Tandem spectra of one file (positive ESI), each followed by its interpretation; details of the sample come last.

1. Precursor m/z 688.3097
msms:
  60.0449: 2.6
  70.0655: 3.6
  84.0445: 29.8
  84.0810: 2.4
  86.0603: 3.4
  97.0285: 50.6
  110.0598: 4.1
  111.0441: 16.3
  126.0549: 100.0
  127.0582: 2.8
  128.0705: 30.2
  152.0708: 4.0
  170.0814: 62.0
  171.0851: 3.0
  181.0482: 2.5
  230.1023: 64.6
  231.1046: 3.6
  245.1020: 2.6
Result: Low-mass fragments fit 84.0445 C4H6NO+. Commonly read as 84.0445 (glutamate or glutamine fragment), though other structures fit. Candidate ion formulas, none certain: C39H46NO10+ 0.18. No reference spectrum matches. Retention 1.4 min.

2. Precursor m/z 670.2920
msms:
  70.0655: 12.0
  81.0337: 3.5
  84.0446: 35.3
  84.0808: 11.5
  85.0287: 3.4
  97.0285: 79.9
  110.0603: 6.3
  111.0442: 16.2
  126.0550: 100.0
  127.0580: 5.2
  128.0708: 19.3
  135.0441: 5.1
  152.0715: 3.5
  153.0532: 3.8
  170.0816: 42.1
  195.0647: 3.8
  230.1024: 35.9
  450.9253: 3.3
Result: Candidate ion formulas, none certain: C28H48NO17+ 0.73. If C28H48NO17+: peaks explained: 230.1024 C10H16NO5+, 170.0816 C8H12NO3+, 135.0441 C8H7O2+, 111.0442 C6H7O2+, 97.0285 C5H5O2+. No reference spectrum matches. Retention 1.5 min.

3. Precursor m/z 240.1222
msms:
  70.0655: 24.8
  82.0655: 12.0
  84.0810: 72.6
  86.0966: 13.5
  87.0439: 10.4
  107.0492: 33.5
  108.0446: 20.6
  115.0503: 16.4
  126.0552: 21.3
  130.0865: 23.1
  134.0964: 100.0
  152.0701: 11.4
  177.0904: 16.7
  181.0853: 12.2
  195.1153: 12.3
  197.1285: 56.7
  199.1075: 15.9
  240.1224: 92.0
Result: Composition C12H18NO4+; not identified further. A better scan would help confirm this. Estimated probability 0.92. Retention 1.5 min.
Peak formulas, by exact mass: 70.0655 C4H8N+; 82.0655 C5H8N+; 84.0810 C5H10N+; 86.0966 C5H12N+; 87.0439 C4H7O2+; 107.0492 C7H7O+; 108.0446 C6H6NO+; 126.0552 C6H8NO2+; 130.0865 C6H12NO2+; 134.0964 C9H12N+; 152.0701 C8H10NO2+; 177.0904 C11H13O2+; 181.0853 C10H13O3+; 240.1224 C12H18NO4+ (precursor)
Structure candidates for C12H17NO4 [M+H]+, most likely first: CCc1c(O)c(=O)ccn1CCCCC(=O)O (in silico), p=0.14; not listed, p=0.86

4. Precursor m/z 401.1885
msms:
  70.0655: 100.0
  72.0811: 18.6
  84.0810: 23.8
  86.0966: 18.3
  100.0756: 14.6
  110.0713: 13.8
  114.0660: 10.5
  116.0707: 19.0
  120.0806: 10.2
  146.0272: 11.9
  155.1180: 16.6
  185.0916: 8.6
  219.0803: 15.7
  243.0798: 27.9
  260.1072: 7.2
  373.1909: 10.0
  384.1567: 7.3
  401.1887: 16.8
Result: Low-mass fragments fit 120.0806 C8H10N+, 116.0707 C5H10NO2+, 114.0660 C4H8N3O+, 86.0966 C5H12N+, 84.0810 C5H10N+, 72.0811 C4H10N+, 70.0655 C4H8N+. Commonly read as 86.0966 (leucine or isoleucine immonium), 84.0810 (lysine or pipecolate immonium), 70.0655 (proline immonium), though other structures fit. No formula scored well. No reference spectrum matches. Retention 1.5 min.

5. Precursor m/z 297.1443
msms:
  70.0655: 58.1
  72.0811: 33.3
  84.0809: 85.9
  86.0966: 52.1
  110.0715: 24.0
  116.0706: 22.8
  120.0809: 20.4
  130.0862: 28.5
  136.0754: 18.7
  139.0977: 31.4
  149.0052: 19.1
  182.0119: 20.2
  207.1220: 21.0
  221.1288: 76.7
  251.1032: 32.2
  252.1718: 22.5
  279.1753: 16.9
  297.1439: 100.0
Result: Ion C14H21N2O5+, likely [M+H]+ of C14H20N2O5; structure open. Estimated probability 0.78. Retention 1.6 min.
Peak formulas, by exact mass: 70.0655 C4H8N+; 72.0811 C4H10N+; 84.0809 C5H10N+; 86.0966 C5H12N+; 116.0706 C5H10NO2+; 120.0809 C8H10N+; 130.0862 C6H12NO2+; 136.0754 C8H10NO+; 221.1288 C12H17N2O2+; 251.1032 C12H15N2O4+; 297.1439 C14H21N2O5+ (precursor)

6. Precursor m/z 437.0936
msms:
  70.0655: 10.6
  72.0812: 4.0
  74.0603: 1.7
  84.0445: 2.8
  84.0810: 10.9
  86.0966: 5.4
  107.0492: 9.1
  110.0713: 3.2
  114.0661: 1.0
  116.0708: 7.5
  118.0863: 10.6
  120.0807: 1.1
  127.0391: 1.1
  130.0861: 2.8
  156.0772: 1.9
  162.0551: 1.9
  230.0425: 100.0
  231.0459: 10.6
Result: Low-mass fragments fit 118.0863 C5H12NO2+, 116.0708 C5H10NO2+, 86.0966 C5H12N+, 84.0810 C5H10N+, 70.0655 C4H8N+. Candidate ion formulas, none certain: C17H17N4O10+ 0.35; C18H21N4O5S2+ 0.09. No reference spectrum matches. Retention 1.6 min.

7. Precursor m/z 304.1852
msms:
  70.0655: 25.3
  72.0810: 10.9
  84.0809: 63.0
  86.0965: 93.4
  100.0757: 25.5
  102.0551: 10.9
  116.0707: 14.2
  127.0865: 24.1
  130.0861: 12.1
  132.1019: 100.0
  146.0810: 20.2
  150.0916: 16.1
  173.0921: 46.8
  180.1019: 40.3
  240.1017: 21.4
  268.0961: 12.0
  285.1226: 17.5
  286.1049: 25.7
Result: Ion formula probably C13H26N3O5+. This ion alone may not settle the call. Estimated probability 0.82. Retention 1.7 min.
Peak formulas, by exact mass: 70.0655 C4H8N+; 72.0810 C4H10N+; 84.0809 C5H10N+; 86.0965 C5H12N+; 100.0757 C5H10NO+; 102.0551 C4H8NO2+; 116.0707 C5H10NO2+; 127.0865 C6H11N2O+; 130.0861 C6H12NO2+; 132.1019 C6H14NO2+; 146.0810 C6H12NO3+; 150.0916 C9H12NO+; 173.0921 C7H13N2O3+; 180.1019 C10H14NO2+

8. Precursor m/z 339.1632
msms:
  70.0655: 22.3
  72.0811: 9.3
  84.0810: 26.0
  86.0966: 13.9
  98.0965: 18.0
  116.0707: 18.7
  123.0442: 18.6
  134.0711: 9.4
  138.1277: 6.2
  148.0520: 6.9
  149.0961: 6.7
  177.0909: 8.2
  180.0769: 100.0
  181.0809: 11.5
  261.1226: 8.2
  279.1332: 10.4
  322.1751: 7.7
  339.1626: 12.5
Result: Low-mass fragments fit 138.1277 C9H16N+, 134.0711 C7H8N3+, 116.0707 C5H10NO2+, 98.0965 C6H12N+, 86.0966 C5H12N+, 84.0810 C5H10N+, 72.0811 C4H10N+, 70.0655 C4H8N+. Commonly read as 84.0810 (lysine or pipecolate immonium), 70.0655 (proline immonium), though other structures fit. No formula scored well. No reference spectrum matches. Retention 1.7 min.

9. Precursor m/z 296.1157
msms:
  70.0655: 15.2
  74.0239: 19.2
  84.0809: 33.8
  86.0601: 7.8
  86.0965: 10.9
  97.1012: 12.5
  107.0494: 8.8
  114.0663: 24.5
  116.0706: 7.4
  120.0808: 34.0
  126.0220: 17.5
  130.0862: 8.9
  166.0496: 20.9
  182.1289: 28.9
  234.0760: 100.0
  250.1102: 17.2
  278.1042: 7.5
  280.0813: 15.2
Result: Ion formula probably C14H19ClN3O2+. Estimated probability 0.55. Retention 1.8 min.
Peak formulas, by exact mass: 70.0655 C4H8N+; 74.0239 C2H4NO2+; 84.0809 C5H10N+; 86.0601 C4H8NO+; 86.0965 C5H12N+; 97.1012 C7H13+; 107.0494 C7H7O+; 114.0663 C4H8N3O+; 120.0808 C8H10N+; 130.0862 C6H12NO2+; 182.1289 C9H16N3O+; 250.1102 C13H17ClN3+; 278.1042 C14H17ClN3O+

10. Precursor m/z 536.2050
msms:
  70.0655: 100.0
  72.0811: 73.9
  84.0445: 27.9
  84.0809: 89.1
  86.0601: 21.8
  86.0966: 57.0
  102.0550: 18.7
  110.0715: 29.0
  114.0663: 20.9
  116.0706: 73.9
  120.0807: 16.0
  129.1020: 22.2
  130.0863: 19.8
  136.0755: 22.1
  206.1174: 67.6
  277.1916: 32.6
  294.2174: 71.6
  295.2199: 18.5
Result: Ion C25H34N3O8S+, likely [M+H]+ of C25H33N3O8S; structure open. Estimated probability 0.76. Retention 1.9 min.
Peak formulas, by exact mass: 70.0655 C4H8N+; 72.0811 C4H10N+; 84.0445 C4H6NO+; 84.0809 C5H10N+; 86.0601 C4H8NO+; 86.0966 C5H12N+; 102.0550 C4H8NO2+; 110.0715 C5H8N3+; 114.0663 C4H8N3O+; 116.0706 C5H10NO2+; 120.0807 C8H10N+; 129.1020 C6H13N2O+; 130.0863 C6H12NO2+; 136.0755 C8H10NO+; 206.1174 C12H16NO2+; 277.1916 C16H25N2O2+; 294.2174 C16H28N3O2+

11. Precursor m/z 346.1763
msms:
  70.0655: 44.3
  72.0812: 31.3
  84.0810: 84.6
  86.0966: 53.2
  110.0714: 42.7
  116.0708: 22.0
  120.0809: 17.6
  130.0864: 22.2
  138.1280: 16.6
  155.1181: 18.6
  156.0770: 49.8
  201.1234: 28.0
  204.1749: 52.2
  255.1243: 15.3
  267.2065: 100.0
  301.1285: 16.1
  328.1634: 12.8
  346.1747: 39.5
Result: Low-mass fragments fit 155.1181 C8H15N2O+, 138.1280 C9H16N+, 120.0809 C8H10N+, 116.0708 C5H10NO2+, 86.0966 C5H12N+, 84.0810 C5H10N+, 72.0812 C4H10N+, 70.0655 C4H8N+. Commonly read as 120.0809 (phenylalanine immonium), 86.0966 (leucine or isoleucine immonium), 84.0810 (lysine or pipecolate immonium), though other structures fit. No formula scored well. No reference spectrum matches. Retention 1.9 min.

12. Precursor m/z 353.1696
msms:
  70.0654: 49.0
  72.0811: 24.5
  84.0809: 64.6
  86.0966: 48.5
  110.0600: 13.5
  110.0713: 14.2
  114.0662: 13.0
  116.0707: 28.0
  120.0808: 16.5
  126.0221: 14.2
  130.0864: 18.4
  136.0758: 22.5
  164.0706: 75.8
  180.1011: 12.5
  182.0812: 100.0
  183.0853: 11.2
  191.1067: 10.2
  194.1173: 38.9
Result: Low-mass fragments fit 120.0808 C8H10N+, 116.0707 C5H10NO2+, 86.0966 C5H12N+, 84.0809 C5H10N+, 72.0811 C4H10N+, 70.0654 C4H8N+. Commonly read as 120.0808 (phenylalanine immonium), 86.0966 (leucine or isoleucine immonium), 84.0809 (lysine or pipecolate immonium), though other structures fit. Candidate ion formulas, none certain: C17H25N2O6+ 0.31. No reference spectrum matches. Retention 2.0 min.

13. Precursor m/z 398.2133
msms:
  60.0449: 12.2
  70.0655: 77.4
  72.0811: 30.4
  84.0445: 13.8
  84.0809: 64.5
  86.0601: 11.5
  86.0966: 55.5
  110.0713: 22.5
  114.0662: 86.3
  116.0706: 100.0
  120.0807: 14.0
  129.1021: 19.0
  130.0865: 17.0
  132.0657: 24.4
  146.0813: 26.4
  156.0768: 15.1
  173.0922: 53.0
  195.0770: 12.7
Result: Low-mass fragments fit 146.0813 C6H12NO3+, 132.0657 C5H10NO3+, 130.0865 C6H12NO2+, 120.0807 C8H10N+, 116.0706 C5H10NO2+, 86.0966 C5H12N+, 86.0601 C4H8NO+, 84.0809 C5H10N+, 84.0445 C4H6NO+, 72.0811 C4H10N+, 70.0655 C4H8N+, 60.0449 C2H6NO+. Commonly read as 86.0966 (leucine or isoleucine immonium), 84.0809 (lysine or pipecolate immonium), 70.0655 (proline immonium), though other structures fit. Candidate ion formulas, none certain: C15H32N3O9+ 0.29. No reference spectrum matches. Retention 2.1 min.

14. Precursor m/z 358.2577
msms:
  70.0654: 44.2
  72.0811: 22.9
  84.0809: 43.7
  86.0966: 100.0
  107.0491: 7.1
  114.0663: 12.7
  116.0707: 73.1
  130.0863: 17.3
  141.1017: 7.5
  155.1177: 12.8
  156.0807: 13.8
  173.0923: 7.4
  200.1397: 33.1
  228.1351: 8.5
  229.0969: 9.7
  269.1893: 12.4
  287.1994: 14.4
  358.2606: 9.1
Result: Candidate ion formulas, none certain: C19H36NO5+ 0.53. If C19H36NO5+: main product ions: 287.1994 C19H27O2+, 269.1893 C19H25O+, 156.0807 C11H10N+, 130.0863 C6H12NO2+, 116.0707 C5H10NO2+, 107.0491 C7H7O+, 86.0966 C5H12N+, 84.0809 C5H10N+, 72.0811 C4H10N+, 70.0654 C4H8N+. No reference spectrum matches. Retention 2.1 min.

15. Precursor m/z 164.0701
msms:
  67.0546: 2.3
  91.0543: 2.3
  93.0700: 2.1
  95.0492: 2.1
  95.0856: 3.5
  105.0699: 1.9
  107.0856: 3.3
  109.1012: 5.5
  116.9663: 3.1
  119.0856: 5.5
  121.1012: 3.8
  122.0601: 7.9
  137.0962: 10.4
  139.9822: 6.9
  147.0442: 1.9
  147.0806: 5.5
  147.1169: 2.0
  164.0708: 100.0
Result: Ion C9H10NO2+, likely [M+H]+ of C9H9NO2; structure open. Retention 2.2 min.

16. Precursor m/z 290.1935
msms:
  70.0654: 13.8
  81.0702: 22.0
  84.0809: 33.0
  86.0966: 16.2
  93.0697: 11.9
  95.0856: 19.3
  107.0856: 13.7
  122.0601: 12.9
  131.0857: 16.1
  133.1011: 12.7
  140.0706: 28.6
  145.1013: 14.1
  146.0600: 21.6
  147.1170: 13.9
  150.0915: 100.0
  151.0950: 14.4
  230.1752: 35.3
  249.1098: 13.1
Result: Low-mass fragments fit 147.1170 C11H15+, 145.1013 C11H13+, 131.0857 C10H11+, 107.0856 C8H11+, 95.0856 C7H11+, 93.0697 C7H9+, 86.0966 C5H12N+, 84.0809 C5H10N+, 81.0702 C6H9+, 70.0654 C4H8N+. Commonly read as 86.0966 (leucine or isoleucine immonium), 84.0809 (lysine or pipecolate immonium), though other structures fit. No formula scored well. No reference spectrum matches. Retention 2.2 min.

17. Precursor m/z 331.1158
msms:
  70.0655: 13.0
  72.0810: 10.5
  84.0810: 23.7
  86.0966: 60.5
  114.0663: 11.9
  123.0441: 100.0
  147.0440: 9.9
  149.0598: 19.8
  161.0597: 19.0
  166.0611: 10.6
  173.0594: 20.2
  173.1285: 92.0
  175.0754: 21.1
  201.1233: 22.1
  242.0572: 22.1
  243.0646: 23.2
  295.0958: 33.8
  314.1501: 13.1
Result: Mass differences fit 2 H2O to 295.0958. Low-mass fragments fit 86.0966 C5H12N+, 84.0810 C5H10N+, 72.0810 C4H10N+, 70.0655 C4H8N+. Commonly read as 86.0966 (leucine or isoleucine immonium), 84.0810 (lysine or pipecolate immonium), though other structures fit. No formula scored well. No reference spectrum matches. Retention 2.2 min.

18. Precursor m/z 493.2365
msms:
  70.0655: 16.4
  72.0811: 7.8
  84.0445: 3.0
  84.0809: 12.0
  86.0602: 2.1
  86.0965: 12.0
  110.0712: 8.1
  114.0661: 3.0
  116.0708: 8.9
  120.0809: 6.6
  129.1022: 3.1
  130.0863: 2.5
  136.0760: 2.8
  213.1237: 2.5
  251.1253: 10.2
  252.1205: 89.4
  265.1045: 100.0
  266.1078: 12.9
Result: Low-mass fragments fit 120.0809 C8H10N+, 116.0708 C5H10NO2+, 86.0965 C5H12N+, 84.0809 C5H10N+, 72.0811 C4H10N+, 70.0655 C4H8N+. Commonly read as 70.0655 (proline immonium), though other structures fit. No formula scored well. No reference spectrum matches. Retention 2.3 min.

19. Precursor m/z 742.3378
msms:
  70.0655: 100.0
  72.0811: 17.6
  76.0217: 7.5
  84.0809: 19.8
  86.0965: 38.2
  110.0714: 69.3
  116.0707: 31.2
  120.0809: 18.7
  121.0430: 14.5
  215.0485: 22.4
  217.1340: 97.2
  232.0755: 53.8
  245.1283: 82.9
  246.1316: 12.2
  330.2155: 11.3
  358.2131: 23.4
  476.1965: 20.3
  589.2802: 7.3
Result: Low-mass fragments fit 120.0809 C8H10N+, 116.0707 C5H10NO2+, 86.0965 C5H12N+, 84.0809 C5H10N+, 72.0811 C4H10N+, 70.0655 C4H8N+. Commonly read as 120.0809 (phenylalanine immonium), 86.0965 (leucine or isoleucine immonium), 84.0809 (lysine or pipecolate immonium), though other structures fit. No formula scored well. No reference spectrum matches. Retention 2.3 min.

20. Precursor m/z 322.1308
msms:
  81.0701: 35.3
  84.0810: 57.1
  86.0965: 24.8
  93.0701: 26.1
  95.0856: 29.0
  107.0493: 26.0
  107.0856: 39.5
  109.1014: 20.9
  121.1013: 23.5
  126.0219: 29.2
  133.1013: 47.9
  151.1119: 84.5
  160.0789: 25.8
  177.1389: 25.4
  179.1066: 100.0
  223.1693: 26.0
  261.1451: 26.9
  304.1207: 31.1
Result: Ion formula probably C13H24NO6S+. A better scan would help confirm this. Estimated probability 0.70. Retention 2.5 min.
Peak formulas, by exact mass: 81.0701 C6H9+; 84.0810 C5H10N+; 86.0965 C5H12N+; 93.0701 C7H9+; 95.0856 C7H11+; 107.0493 C7H7O+; 107.0856 C8H11+; 109.1014 C8H13+; 126.0219 C2H8NO3S+; 151.1119 C10H15O+; 160.0789 C7H14NOS+; 179.1066 C11H15O2+; 304.1207 C13H22NO5S+

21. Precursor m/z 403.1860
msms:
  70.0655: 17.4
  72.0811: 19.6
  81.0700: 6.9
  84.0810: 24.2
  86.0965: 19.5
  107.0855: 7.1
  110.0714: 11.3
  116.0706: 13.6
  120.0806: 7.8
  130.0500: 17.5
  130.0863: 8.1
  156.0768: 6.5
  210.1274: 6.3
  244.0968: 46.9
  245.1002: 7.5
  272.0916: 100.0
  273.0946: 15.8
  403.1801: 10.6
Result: Ion formula probably C21H27N2O6+. Estimated probability 0.53. Retention 2.5 min.
Peak formulas, by exact mass: 70.0655 C4H8N+; 72.0811 C4H10N+; 81.0700 C6H9+; 84.0810 C5H10N+; 86.0965 C5H12N+; 107.0855 C8H11+; 116.0706 C5H10NO2+; 120.0806 C8H10N+; 130.0500 C5H8NO3+; 130.0863 C6H12NO2+; 210.1274 C15H16N+; 244.0968 C14H14NO3+; 272.0916 C15H14NO4+

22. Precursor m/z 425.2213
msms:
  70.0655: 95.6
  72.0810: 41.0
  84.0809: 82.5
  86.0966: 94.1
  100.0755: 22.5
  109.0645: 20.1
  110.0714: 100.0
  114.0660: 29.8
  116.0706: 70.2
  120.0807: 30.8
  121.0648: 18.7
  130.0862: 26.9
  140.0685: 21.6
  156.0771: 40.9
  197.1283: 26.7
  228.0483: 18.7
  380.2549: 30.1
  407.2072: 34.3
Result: Low-mass fragments fit 120.0807 C8H10N+, 116.0706 C5H10NO2+, 114.0660 C4H8N3O+, 86.0966 C5H12N+, 84.0809 C5H10N+, 72.0810 C4H10N+, 70.0655 C4H8N+. Commonly read as 120.0807 (phenylalanine immonium), 86.0966 (leucine or isoleucine immonium), 84.0809 (lysine or pipecolate immonium), though other structures fit. Candidate ion formulas, none certain: C20H33N4O4S+ 0.33; C16H33N4O9+ 0.09. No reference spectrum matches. Retention 2.5 min.

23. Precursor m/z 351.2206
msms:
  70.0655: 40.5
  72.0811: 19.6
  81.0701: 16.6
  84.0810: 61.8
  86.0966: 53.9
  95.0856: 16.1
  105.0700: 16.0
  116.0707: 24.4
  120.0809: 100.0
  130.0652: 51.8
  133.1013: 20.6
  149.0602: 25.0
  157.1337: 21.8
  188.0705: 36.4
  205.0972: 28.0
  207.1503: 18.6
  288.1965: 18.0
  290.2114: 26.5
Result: Low-mass fragments fit 130.0652 C9H8N+, 120.0809 C8H10N+, 116.0707 C5H10NO2+, 105.0700 C8H9+, 95.0856 C7H11+, 86.0966 C5H12N+, 84.0810 C5H10N+, 81.0701 C6H9+, 72.0811 C4H10N+, 70.0655 C4H8N+. Commonly read as 130.0652 (indole methylene), 120.0809 (phenylalanine immonium), 86.0966 (leucine or isoleucine immonium), though other structures fit. No formula scored well. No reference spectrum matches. Retention 2.5 min.

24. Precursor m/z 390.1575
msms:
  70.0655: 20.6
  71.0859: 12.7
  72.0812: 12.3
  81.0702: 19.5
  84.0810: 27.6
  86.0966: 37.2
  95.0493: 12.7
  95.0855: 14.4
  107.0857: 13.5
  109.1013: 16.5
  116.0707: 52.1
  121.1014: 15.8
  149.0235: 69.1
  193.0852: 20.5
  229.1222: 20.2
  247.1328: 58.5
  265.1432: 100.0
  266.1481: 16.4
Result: Low-mass fragments fit 116.0707 C5H10NO2+, 109.1013 C8H13+, 107.0857 C8H11+, 95.0855 C7H11+, 86.0966 C5H12N+, 84.0810 C5H10N+, 81.0702 C6H9+, 72.0812 C4H10N+, 71.0859 C5H11+, 70.0655 C4H8N+. Commonly read as 86.0966 (leucine or isoleucine immonium), 84.0810 (lysine or pipecolate immonium), 70.0655 (proline immonium), though other structures fit. Candidate ion formulas, none certain: C19H25N3O4P+ 0.39; C20H25ClN3O3+ 0.28. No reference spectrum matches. Retention 2.6 min.

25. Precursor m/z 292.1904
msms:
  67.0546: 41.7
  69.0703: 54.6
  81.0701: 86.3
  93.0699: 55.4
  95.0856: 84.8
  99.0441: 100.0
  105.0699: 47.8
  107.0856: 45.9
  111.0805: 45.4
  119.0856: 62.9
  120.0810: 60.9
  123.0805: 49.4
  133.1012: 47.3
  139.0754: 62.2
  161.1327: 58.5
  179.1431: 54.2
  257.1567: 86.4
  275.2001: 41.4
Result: Ion formula probably C17H26NO3+. This ion alone may not settle the call. Estimated probability 0.72. Retention 2.9 min.
Peak formulas, by exact mass: 67.0546 C5H7+; 69.0703 C5H9+; 81.0701 C6H9+; 93.0699 C7H9+; 95.0856 C7H11+; 99.0441 C5H7O2+; 105.0699 C8H9+; 107.0856 C8H11+; 111.0805 C7H11O+; 119.0856 C9H11+; 123.0805 C8H11O+; 139.0754 C8H11O2+; 161.1327 C12H17+; 179.1431 C12H19O+

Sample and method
Organism or sample type: Mus musculus
Instrument: Q Exactive
Preparation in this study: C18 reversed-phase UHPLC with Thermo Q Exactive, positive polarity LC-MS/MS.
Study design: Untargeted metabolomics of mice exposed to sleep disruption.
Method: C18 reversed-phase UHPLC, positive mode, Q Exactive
Treatment: sleep disruption (group not specified)
Strain: C57BL/6N
Title: ONR MouseStudy
Tags: Sleep disruption
Accession: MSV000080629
